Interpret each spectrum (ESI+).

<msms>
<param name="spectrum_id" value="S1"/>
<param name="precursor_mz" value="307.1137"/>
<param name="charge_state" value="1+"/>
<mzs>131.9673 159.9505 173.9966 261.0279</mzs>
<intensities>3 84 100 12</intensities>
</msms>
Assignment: Composition C11H19N2O8+; not identified further. This scan alone may not settle the call. Much of the strong signal is not assigned to this ion. Retention time: 133 s.

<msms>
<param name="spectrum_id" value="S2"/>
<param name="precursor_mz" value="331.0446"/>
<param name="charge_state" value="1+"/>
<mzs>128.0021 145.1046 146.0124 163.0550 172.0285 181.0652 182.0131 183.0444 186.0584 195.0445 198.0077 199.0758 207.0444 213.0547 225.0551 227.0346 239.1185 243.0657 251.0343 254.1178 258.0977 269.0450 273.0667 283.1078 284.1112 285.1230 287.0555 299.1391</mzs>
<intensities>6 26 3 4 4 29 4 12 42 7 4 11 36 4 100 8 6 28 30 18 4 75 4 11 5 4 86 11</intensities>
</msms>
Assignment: Mass differences fit CO2 to 287.0555. Tentative formulas, best first: C16H11O8+ 0.84. Assuming C16H11O8+: peaks explained: 287.0555 C15H11O6+, 269.0450 C15H9O5+, 225.0551 C14H9O3+. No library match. Retention time: 141 s.

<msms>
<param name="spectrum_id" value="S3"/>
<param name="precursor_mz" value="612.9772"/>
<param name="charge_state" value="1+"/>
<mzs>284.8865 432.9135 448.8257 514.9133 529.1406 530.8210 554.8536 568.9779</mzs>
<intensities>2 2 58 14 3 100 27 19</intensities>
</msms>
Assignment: Likely inorganic or metal-containing ion. Estimated probability 0.65. Retention time: 166 s.

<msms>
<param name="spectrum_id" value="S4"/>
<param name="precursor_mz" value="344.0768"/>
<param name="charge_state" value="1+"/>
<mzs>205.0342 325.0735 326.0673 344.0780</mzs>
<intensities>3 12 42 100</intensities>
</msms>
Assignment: Mass differences fit H2O to 326.0673. Tentative formulas, best first: C15H14ClF3N3O+ 0.43. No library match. Retention time: 202 s.

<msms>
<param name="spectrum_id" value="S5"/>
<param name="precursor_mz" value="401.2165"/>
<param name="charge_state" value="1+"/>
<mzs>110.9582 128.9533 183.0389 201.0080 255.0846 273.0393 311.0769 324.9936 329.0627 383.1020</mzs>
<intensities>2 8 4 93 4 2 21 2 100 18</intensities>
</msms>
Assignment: Composition C20H33O8+; not identified further. This scan alone may not settle the call. Much of the strong signal is not assigned to this ion. Retention time: 204 s.

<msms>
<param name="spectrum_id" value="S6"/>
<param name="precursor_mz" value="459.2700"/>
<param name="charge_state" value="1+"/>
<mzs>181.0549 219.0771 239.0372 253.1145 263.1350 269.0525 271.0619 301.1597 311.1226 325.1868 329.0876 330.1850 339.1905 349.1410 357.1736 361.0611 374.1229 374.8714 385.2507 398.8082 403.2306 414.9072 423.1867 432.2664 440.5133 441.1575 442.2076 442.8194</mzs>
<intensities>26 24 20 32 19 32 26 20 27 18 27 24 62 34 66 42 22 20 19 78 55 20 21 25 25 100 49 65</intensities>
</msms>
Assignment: Best ion formula, uncertain: C22H39N2O8+. Another ion of the same compound would help confirm this. Much of the strong signal is not assigned to this ion. Retention time: 206 s.

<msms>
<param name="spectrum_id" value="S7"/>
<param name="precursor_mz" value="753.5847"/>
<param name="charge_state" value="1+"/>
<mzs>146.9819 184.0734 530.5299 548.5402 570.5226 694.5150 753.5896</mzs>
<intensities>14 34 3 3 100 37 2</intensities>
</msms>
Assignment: Probably SM 36:1;O2, C41H83N2O6P, as [M+Na]+. Estimated probability 0.77. Retention time: 1223 s.

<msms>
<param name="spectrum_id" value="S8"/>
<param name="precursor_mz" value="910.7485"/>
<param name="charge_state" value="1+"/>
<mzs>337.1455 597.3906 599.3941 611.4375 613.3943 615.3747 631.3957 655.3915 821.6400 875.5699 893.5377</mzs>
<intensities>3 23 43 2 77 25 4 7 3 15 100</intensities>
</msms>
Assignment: Composition C57H100NO7+; not identified further. This scan alone may not settle the call. Retention time: 1449 s.

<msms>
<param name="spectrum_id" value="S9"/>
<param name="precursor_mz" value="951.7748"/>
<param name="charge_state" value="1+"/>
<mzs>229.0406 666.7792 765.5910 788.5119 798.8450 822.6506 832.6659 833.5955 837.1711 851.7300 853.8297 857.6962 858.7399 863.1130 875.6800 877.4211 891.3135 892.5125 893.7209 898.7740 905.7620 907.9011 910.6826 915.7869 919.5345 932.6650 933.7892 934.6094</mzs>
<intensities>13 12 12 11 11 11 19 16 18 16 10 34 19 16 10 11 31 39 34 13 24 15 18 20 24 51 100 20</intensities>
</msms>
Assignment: Composition C59H103N2O7+; not identified further. Another ion of the same compound would help confirm this. Retention time: 1453 s.

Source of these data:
Organism: Homo sapiens
Mass spectrometer: LTQ Velos ETD
Sample: material: blood plasma; clinical group: undiagnosed disease network participant (proband or relative); method: LC-MS/MS lipidomics positive mode
Data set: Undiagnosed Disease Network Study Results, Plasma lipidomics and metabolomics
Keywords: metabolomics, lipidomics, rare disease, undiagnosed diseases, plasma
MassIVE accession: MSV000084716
